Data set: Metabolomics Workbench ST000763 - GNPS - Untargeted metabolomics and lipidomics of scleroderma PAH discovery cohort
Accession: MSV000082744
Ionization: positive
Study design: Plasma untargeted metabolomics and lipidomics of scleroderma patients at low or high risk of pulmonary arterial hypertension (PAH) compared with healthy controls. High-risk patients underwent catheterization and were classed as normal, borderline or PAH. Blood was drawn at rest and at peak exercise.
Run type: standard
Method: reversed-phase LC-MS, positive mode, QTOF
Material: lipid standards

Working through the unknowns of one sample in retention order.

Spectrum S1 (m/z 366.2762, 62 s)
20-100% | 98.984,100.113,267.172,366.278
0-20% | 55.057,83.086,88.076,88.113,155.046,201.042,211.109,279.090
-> Tentative composition C18H41NO4P+.
Peak assignments: 83.086: C6H11+ | 88.076: C4H10NO+ | 88.113: C5H14N+ | 98.984: H4O4P+ | 100.113: C6H14N+ | 155.046: C4H12O4P+ | 211.109: C8H20O4P+ | 267.172: C12H28O4P+ (loss of C6H13N) | 366.278: C18H41NO4P+ (precursor)

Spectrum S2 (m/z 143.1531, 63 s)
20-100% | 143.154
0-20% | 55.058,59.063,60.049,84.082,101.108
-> Likely formula C8H18N2 ([M+H]+, ion C8H19N2+).

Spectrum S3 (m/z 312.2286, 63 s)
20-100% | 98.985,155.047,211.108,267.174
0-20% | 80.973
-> Likely formula C14H31O4P ([M+NH4]+, ion C14H35NO4P+).
Peak assignments: 80.973: H2O3P+ | 98.985: H4O4P+ | 155.047: C4H12O4P+ | 267.174: C12H28O4P+ (loss of C2H7N)
Candidates for C14H31O4P [M+NH4]+, with the chance of each: dibutyl hexyl phosphate, CCCCCCOP(=O)(OCCCC)OCCCC, p=0.12 | something else, p=0.88
